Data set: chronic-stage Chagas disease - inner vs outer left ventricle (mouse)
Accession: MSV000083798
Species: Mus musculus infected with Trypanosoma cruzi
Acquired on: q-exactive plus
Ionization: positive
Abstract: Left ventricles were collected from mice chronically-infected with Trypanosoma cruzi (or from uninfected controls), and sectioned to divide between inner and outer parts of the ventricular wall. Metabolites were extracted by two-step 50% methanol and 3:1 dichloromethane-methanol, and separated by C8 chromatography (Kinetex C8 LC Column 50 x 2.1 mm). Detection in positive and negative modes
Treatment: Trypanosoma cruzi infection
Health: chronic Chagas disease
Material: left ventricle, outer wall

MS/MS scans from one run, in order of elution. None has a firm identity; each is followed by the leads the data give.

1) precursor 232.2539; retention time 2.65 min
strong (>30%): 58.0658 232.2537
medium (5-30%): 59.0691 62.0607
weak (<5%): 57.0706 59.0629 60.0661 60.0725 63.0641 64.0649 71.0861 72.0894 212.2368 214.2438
No formula scored well. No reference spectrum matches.

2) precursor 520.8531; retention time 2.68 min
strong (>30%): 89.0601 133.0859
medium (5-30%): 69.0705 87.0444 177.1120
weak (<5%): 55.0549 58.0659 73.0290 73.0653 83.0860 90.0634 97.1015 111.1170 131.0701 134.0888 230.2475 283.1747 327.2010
Small ions: 89.0601 C4H9O2+, 87.0444 C4H7O2+, 69.0705 C5H9+. Often a marker: 89.0601 (polyethylene glycol unit); isomers are possible. No formula scored well. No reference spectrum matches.

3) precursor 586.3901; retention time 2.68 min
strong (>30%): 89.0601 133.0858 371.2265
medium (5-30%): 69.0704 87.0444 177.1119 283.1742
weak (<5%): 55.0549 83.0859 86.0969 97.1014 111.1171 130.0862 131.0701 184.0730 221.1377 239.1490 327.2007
Small ions: 89.0601 C4H9O2+, 87.0444 C4H7O2+, 69.0704 C5H9+. Often a marker: 89.0601 (polyethylene glycol unit); isomers are possible. No formula scored well. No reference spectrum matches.

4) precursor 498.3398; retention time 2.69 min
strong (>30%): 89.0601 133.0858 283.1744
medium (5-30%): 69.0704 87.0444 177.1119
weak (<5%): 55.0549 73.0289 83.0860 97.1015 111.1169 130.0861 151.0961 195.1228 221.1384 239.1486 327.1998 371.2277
Small ions: 89.0601 C4H9O2+, 87.0444 C4H7O2+, 69.0704 C5H9+. Often a marker: 89.0601 (polyethylene glycol unit); isomers are possible. Candidate ion formulas, none certain: C25H49NNaO7+ (98% of fragment height); C27H48NO7+ (95% of fragment height). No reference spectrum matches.

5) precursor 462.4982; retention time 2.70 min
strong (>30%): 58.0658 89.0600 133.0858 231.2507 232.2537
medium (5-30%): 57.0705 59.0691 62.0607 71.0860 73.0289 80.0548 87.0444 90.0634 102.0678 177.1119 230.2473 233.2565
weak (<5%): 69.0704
Small ions: 89.0600 C4H9O2+, 87.0444 C4H7O2+, 73.0289 C3H5O2+, 71.0860 C5H11+, 62.0607 C2H8NO+, 58.0658 C3H8N+, 57.0705 C4H9+. Often a marker: 89.0600 (polyethylene glycol unit); isomers are possible. No formula scored well. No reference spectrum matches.

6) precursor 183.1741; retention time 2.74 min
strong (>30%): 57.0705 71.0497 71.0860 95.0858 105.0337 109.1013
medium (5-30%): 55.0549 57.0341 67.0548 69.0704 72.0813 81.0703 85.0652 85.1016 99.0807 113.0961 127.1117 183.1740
Composition C12H23O+; not identified further.
Peak assignments: 55.0549 C4H7+ loss of C8H16O | 57.0341 C3H5O+ loss of C9H18 | 57.0705 C4H9+ loss of C8H14O | 67.0548 C5H7+ loss of C7H16O | 69.0704 C5H9+ loss of C7H14O | 71.0497 C4H7O+ loss of C8H16 | 71.0860 C5H11+ loss of C7H12O | 81.0703 C6H9+ loss of C6H14O | 85.0652 C5H9O+ loss of C7H14 | 85.1016 C6H13+ loss of C6H10O | 95.0858 C7H11+ loss of C5H12O | 99.0807 C6H11O+ loss of C6H12 | 109.1013 C8H13+ loss of C4H10O | 113.0961 C7H13O+ loss of C5H10 | 127.1117 C8H15O+ loss of C4H8 | 183.1740 precursor

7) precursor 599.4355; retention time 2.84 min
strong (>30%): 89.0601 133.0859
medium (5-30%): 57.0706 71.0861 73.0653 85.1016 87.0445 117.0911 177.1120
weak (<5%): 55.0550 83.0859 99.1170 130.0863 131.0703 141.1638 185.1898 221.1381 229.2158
Tentatively CCCCCCCCCCOCCOCCOCCOCCOCCOCCOCCOCCOCCOCCO or a related isomer (C30H62O11, [M+H]+).
Peak assignments: 57.0706 C4H9+ | 71.0861 C5H11+ | 73.0653 C4H9O+ | 85.1016 C6H13+ | 87.0445 C4H7O2+ | 89.0601 C4H9O2+ | 117.0911 C6H13O2+
Ranked candidates for C30H62O11 [M+H]+: CCCCCCCCCCOCCOCCOCCOCCOCCOCCOCCOCCOCCOCCO (0.61) | CCCCCCC(CCC)OCCOCCOCCOCCOCCOCCOCCOCCOCCOCCO (0.03) | something else (0.36)

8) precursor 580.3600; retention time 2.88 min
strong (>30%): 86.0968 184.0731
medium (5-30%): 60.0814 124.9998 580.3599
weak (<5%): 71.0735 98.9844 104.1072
Likely formula C28H54NO9P ([M+H]+, ion C28H55NO9P+). Class: Glycerophospholipids.
Peak assignments: 60.0814 C3H10N+ | 86.0968 C5H12N+ | 124.9998 C2H6O4P+ | 184.0731 C5H15NO4P+ | 580.3599 precursor
